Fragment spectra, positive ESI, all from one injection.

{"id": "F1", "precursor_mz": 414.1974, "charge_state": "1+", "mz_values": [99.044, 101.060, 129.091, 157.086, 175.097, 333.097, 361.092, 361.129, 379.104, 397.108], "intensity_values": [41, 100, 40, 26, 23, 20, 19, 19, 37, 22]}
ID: Tentative composition C16H32NO11+. (p = 0.88). Retention time: 2.6 min.
Annotated peaks: m/z 175.097 C8H15O4+; m/z 157.086 C8H13O3+; m/z 129.091 C7H13O2+; m/z 101.060 C5H9O2+; m/z 99.044 C5H7O2+

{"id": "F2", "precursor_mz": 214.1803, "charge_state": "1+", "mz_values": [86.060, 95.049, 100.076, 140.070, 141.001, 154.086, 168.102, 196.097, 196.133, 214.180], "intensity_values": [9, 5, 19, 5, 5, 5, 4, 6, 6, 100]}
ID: C12H24NO2+; most likely C12H23NO2 as [M+H]+. No structure assigned. Retention time: 2.6 min.

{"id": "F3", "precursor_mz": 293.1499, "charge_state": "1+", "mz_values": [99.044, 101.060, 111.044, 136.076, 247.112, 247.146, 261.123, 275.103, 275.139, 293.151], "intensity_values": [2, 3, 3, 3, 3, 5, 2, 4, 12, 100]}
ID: Tentative composition C15H21N2O4+. (p = 0.75). Retention time: 2.4 min.
Annotated peaks: m/z 293.151 C15H21N2O4+ precursor; m/z 275.139 C15H19N2O3+ loss of H2O; m/z 261.123 C14H17N2O3+ loss of CH4O; m/z 136.076 C8H10NO+; m/z 111.044 C6H7O2+; m/z 101.060 C5H9O2+; m/z 99.044 C5H7O2+

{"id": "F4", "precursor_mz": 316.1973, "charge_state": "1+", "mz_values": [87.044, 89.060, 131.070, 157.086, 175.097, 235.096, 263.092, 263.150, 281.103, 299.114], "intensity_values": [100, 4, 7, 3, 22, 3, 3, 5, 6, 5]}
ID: Tentative composition C12H30NO8+. (p = 0.66). Retention time: 2.7 min.
Annotated peaks: m/z 263.150 C12H23O6+ loss of 2 H2O + NH3; m/z 131.070 C6H11O3+; m/z 87.044 C4H7O2+

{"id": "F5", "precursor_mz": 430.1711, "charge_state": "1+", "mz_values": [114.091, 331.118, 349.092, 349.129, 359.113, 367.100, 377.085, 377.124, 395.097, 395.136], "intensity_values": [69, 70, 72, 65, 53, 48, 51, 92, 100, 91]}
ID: The ion is C19H28NO10+. (p = 0.99). Retention time: 2.7 min.
Annotated peaks: m/z 377.124 C19H21O8+ loss of 2 H2O + NH3; m/z 359.113 C19H19O7+ loss of H9NO3; m/z 349.129 C18H21O7+ loss of CH7NO3; m/z 349.092 C17H17O8+ loss of C2H11NO2; m/z 331.118 C18H19O6+ loss of CH9NO4

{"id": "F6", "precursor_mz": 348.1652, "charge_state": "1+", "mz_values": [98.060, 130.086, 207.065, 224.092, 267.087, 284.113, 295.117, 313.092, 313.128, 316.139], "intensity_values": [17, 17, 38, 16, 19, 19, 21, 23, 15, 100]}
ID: C15H26NO8+; most likely C15H25NO8 as [M+H]+. No structure assigned. (p = 0.70). Retention time: 2.5 min.
Annotated peaks: m/z 316.139 C14H22NO7+ loss of CH4O; m/z 313.128 C15H21O7+ loss of H2O + NH3; m/z 295.117 C15H19O6+ loss of 2 H2O + NH3; m/z 284.113 C13H18NO6+ loss of C2H8O2; m/z 267.087 C13H15O6+ loss of C2H11NO2; m/z 130.086 C6H12NO2+; m/z 98.060 C5H8NO+

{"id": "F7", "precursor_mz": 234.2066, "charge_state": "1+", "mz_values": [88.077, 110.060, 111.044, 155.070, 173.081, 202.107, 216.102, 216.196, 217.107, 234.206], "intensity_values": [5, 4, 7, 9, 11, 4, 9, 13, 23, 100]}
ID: Tentative composition C12H28NO3+. A better scan would help confirm this. Retention time: 2.4 min.

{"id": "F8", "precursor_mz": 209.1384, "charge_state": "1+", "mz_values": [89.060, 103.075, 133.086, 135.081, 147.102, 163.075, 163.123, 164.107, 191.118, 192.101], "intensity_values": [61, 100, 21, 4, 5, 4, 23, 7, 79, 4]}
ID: By mass alone: 164.107 C10H14NO+, 163.123 C10H15N2+, 147.102 C7H15O3+, 133.086 C6H13O3+, 103.075 C5H11O2+, 89.060 C4H9O2+. No formula scored well. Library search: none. Retention time: 2.7 min.

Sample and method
Source given for the study: environmental samples
MS platform: Q Exactive
Preparation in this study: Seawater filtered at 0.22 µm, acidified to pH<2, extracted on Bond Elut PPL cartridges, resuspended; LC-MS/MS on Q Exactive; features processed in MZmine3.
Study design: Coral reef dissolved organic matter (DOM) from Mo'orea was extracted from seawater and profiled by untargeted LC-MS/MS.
Method: Q Exactive LC-MS/MS, PPL extract
Setting: coral reef, Mo'orea
Material: seawater DOM (PPL extract)
Data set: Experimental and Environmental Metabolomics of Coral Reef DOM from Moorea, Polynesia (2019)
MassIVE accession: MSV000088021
